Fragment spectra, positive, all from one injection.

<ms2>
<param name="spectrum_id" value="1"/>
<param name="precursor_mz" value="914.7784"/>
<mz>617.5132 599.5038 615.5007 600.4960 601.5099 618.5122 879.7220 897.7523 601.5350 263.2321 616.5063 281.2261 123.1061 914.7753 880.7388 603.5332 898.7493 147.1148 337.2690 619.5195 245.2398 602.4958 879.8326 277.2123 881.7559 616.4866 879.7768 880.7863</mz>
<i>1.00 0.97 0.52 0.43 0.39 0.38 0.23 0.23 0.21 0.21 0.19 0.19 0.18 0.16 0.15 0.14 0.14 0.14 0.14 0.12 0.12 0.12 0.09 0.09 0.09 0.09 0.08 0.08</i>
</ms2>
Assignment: Best ion formula, uncertain: C57H104NO7+. A better scan would help confirm this. Eluted at 7.4 min. CE 20.

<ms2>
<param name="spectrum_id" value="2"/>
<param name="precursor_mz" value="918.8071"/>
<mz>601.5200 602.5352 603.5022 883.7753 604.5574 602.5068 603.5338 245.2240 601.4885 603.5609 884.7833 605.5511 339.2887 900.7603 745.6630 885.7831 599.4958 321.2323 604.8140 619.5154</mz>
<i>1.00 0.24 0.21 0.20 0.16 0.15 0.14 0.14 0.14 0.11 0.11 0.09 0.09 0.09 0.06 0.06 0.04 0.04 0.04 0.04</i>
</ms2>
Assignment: Best ion formula, uncertain: C57H108NO7+. Eluted at 7.4 min. CE 20.
Annotated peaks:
  599.4958: C35H67O7+
  601.5200: C39H69O4+
  602.5068: C34H68NO7+
  603.5022: C38H67O5+
  603.5609: C36H75O6+
  604.5574: C35H74NO6+
  605.5511: C39H73O4+
  883.7753: C57H103O6+
  884.7833: C57H104O6+•

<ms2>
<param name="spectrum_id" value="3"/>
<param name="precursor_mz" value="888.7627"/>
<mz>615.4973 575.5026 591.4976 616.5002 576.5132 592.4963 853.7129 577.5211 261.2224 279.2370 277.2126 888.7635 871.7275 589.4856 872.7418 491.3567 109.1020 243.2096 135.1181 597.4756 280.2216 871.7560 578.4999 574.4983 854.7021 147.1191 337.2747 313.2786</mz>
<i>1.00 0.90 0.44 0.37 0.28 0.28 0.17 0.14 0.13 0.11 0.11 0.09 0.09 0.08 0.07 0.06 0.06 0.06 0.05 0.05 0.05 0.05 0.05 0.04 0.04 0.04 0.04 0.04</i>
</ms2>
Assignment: Composition C55H102NO7+; not identified further. A better scan would help confirm this. Eluted at 7.4 min. CE 20.

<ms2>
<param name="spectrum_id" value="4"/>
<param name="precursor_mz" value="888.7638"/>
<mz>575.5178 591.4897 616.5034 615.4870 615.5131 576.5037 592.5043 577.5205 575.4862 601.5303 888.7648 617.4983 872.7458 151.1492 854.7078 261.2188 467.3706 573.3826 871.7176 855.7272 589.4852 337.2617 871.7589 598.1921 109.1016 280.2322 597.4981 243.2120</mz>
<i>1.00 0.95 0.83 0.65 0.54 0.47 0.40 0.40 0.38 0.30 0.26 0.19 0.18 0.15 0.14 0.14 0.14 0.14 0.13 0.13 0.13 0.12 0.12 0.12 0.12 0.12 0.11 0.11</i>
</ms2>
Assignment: Composition C55H102NO7+; not identified further. Class: Glycerolipids. A better scan would help confirm this. (p = 0.94). Eluted at 7.5 min. CE 20.
Annotated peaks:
  109.1016: C8H13+
  151.1492: C11H19+
  243.2120: C18H27+
  337.2617: C17H37O6+
  467.3706: C35H47+
  576.5037: C36H66NO4+
  577.5205: C37H69O4+
  589.4852: C37H65O5+
  591.4897: C36H65NO5+•
  615.4870: C38H65NO5+•
  888.7648: C55H102NO7+ (precursor)

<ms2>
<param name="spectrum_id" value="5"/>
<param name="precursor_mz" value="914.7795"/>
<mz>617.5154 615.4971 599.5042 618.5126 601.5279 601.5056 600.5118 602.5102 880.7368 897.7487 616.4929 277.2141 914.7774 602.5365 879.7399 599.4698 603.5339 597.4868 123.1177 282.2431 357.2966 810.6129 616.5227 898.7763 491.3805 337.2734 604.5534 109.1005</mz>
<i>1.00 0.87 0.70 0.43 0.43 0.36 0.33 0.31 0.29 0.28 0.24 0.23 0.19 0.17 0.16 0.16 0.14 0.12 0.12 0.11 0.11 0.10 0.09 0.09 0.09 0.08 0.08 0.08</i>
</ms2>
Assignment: Best ion formula, uncertain: C57H104NO7+. Class: Glycerolipids. (p = 0.87). Eluted at 7.4 min. CE 20.
Annotated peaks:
  123.1177: C9H15+
  282.2431: C17H32NO2+
  599.4698: C38H63O5+
  599.5042: C39H67O4+
  600.5118: C39H68O4+•
  601.5056: C35H69O7+
  602.5365: C35H72NO6+
  604.5534: C35H74NO6+
  617.5154: C39H69O5+
  618.5126: C38H68NO5+
  914.7774: C57H104NO7+ (precursor)

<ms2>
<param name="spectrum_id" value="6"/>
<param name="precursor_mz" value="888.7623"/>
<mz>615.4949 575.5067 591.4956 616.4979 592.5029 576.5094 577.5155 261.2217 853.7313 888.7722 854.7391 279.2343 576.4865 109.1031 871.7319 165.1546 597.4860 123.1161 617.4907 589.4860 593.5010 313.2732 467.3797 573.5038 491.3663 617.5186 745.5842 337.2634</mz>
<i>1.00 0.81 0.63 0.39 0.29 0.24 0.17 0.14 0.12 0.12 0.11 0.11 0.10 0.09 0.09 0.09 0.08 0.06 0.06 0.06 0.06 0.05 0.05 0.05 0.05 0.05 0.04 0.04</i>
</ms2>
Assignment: Composition C55H102NO7+; not identified further. A better scan would help confirm this. Eluted at 7.5 min. CE 20.

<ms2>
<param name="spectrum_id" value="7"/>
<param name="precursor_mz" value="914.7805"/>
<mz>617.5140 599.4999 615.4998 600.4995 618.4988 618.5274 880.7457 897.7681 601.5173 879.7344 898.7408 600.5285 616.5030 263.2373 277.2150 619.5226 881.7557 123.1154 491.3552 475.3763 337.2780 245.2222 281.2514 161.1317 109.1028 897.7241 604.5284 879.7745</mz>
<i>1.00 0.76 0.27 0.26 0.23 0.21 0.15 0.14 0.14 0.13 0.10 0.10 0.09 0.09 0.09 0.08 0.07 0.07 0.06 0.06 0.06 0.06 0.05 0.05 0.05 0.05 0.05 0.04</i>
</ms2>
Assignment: Composition C57H104NO7+; not identified further. A better scan would help confirm this. Eluted at 7.4 min. CE 20.

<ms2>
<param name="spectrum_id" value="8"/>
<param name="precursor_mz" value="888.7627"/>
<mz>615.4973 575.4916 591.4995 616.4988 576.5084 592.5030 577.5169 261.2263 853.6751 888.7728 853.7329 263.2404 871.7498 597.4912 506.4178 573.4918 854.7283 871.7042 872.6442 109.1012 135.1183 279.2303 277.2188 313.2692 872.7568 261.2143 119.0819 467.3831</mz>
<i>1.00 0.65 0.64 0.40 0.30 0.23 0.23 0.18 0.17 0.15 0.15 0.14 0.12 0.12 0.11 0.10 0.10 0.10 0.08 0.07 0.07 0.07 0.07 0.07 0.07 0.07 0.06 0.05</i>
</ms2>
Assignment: Best ion formula, uncertain: C55H102NO7+. A better scan would help confirm this. Eluted at 7.5 min. CE 20.

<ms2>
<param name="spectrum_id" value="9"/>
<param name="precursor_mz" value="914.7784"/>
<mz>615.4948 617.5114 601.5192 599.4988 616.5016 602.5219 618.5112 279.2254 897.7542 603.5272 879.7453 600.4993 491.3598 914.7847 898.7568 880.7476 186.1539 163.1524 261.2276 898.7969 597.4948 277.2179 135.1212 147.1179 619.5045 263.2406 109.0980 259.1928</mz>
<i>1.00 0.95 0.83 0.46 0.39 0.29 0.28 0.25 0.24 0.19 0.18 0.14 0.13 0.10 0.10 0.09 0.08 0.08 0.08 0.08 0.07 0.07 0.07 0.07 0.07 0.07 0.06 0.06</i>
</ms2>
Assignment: Composition C57H104NO7+; not identified further. A better scan would help confirm this. Eluted at 7.5 min. CE 20.

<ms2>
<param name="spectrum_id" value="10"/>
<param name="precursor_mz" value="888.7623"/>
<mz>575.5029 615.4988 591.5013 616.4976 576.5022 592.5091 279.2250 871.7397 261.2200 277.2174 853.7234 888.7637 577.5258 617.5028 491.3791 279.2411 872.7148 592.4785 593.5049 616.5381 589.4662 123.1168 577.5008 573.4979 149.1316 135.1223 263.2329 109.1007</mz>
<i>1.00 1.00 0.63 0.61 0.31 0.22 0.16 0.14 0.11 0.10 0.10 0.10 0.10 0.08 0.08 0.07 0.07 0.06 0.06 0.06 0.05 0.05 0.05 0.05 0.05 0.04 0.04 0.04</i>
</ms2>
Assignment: Composition C55H102NO7+; not identified further. Class: Glycerolipids. (p = 0.99). Eluted at 7.4 min. CE 20.
Annotated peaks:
  123.1168: C9H15+
  277.2174: C18H29O2+
  491.3791: C30H51O5+
  576.5022: C36H66NO4+
  577.5258: C37H69O4+
  591.5013: C37H67O5+
  592.5091: C37H68O5+•
  615.4988: C39H67O5+
  616.4976: C38H66NO5+
  871.7397: C55H99O7+
  888.7637: C55H102NO7+ (precursor)

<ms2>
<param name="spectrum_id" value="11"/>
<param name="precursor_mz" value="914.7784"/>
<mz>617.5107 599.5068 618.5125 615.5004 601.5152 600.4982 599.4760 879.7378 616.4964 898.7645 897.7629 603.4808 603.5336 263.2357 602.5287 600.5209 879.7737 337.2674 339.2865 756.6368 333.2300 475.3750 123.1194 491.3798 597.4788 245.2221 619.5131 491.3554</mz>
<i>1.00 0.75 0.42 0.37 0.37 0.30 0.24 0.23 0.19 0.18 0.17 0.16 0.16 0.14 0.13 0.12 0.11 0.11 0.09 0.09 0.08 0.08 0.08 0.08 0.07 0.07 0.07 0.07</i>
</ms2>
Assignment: Composition C57H104NO7+; not identified further. Class: Glycerolipids. (p = 1.00). Eluted at 7.4 min. CE 20.
Annotated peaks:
  333.2300: C17H33O6+
  491.3554: C33H47O3+
  599.5068: C39H67O4+
  600.5209: C35H70NO6+
  602.5287: C39H70O4+•
  615.5004: C39H67O5+
  616.4964: C38H66NO5+
  879.7737: C57H101NO5+•
  897.7629: C57H101O7+
  898.7645: C57H102O7+•

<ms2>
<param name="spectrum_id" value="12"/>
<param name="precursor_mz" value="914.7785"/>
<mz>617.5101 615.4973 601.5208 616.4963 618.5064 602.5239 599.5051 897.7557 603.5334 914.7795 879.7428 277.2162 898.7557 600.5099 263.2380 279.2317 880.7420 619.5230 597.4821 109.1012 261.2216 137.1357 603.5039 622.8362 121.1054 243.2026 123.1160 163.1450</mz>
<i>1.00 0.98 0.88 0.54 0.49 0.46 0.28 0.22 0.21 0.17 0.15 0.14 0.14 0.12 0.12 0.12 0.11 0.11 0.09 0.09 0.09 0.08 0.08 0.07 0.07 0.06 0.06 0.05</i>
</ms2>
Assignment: Composition C57H104NO7+; not identified further. A better scan would help confirm this. Eluted at 7.5 min. CE 20.

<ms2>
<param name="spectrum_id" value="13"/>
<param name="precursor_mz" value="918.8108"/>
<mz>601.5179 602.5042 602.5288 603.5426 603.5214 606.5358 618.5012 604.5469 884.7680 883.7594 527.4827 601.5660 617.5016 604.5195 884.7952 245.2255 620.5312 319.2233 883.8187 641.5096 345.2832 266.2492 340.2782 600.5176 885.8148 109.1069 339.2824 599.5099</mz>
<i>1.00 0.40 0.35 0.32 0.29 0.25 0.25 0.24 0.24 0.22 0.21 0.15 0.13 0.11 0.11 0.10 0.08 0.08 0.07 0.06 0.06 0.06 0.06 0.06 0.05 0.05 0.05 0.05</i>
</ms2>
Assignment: Best ion formula, uncertain: C57H108NO7+. Class: Glycerolipids. (p = 0.80). Eluted at 7.4 min. CE 20.
Annotated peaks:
  266.2492: C17H32NO+
  345.2832: C23H37O2+
  527.4827: C36H63O2+
  602.5042: C34H68NO7+
  602.5288: C39H70O4+•
  603.5214: C35H71O7+
  604.5195: C34H70NO7+
  604.5469: C39H72O4+•
  606.5358: C34H72NO7+
  617.5016: C38H67NO5+•
  620.5312: C38H70NO5+

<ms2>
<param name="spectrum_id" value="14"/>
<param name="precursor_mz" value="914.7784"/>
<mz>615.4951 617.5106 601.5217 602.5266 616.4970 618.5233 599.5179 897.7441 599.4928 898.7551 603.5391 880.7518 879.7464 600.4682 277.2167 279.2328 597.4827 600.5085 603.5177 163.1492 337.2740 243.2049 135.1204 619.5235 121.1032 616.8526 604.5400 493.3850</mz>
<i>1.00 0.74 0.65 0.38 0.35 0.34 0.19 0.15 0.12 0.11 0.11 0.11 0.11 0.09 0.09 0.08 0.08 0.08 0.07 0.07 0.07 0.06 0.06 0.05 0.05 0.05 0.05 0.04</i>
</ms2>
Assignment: Composition C57H104NO7+; not identified further. Eluted at 7.5 min. CE 20.

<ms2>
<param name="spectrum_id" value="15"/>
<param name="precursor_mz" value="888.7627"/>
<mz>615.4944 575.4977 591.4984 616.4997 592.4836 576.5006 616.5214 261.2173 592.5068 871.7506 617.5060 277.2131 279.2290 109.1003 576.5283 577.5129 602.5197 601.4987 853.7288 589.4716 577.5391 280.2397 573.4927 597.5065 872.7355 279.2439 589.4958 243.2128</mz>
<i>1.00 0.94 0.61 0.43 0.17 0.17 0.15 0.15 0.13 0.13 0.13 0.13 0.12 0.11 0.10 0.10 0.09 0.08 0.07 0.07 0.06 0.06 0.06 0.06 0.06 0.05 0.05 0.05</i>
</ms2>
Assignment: Composition C55H102NO7+; not identified further. Eluted at 7.5 min. CE 20.

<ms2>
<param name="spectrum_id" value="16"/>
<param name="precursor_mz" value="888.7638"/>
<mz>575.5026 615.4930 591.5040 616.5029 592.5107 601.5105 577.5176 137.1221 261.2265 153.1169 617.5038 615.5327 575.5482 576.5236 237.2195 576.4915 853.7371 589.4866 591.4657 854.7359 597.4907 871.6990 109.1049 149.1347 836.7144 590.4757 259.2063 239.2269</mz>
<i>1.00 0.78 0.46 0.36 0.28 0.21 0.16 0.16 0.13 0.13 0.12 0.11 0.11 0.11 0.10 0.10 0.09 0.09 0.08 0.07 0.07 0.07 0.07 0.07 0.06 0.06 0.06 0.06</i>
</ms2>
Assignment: Composition C55H102NO7+; not identified further. A better scan would help confirm this. Eluted at 7.5 min. CE 20.

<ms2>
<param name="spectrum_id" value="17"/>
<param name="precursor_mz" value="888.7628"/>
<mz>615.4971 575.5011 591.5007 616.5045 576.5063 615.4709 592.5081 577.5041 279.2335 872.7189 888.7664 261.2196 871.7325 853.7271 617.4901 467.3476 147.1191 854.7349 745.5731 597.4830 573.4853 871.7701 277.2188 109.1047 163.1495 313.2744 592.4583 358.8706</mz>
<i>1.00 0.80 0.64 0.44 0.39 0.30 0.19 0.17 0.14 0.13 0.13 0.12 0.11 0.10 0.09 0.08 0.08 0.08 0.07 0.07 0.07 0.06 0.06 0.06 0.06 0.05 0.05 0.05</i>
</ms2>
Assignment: Best ion formula, uncertain: C55H102NO7+. A better scan would help confirm this. Eluted at 7.4 min. CE 20.

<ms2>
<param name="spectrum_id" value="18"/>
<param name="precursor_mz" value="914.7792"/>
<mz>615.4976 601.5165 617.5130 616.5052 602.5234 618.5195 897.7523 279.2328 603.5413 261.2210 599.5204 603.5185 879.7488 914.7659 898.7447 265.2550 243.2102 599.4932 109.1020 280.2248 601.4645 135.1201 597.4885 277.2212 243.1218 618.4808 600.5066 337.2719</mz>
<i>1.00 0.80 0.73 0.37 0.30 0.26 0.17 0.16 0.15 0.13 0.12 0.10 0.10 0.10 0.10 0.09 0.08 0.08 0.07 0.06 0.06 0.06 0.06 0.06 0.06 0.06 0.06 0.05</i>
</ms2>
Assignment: Composition C57H104NO7+; not identified further. A better scan would help confirm this. Eluted at 7.5 min. CE 20.

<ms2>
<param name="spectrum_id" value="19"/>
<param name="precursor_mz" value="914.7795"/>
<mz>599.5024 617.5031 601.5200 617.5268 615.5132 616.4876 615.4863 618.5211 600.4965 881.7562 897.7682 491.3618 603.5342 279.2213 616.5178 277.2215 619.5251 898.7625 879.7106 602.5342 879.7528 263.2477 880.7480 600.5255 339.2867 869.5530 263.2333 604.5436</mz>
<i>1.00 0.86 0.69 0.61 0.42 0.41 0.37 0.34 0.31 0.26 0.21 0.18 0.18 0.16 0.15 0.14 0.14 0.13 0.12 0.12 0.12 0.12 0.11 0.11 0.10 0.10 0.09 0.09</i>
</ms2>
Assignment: Composition C57H104NO7+; not identified further. Class: Glycerolipids. A better scan would help confirm this. (p = 0.94). Eluted at 7.4 min. CE 20.
Annotated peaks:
  279.2213: C17H29NO2+•
  491.3618: C29H49NO5+•
  600.5255: C35H70NO6+
  601.5200: C39H69O4+
  602.5342: C39H70O4+•
  615.4863: C38H65NO5+•
  617.5031: C38H67NO5+•
  879.7528: C57H99O6+
  880.7480: C56H98NO6+
  881.7562: C56H99NO6+•
  898.7625: C57H102O7+•

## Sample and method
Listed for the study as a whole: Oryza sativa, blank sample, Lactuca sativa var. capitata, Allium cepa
Acquired on: Waters Xevo G2 Q-Tof
This injection: biomaterial provider: NARO Genebank; tissue: caryopsis; organism: Oryza sativa; cultivar: Kinandang Patong; bio material: MAFF:JP248317
Project: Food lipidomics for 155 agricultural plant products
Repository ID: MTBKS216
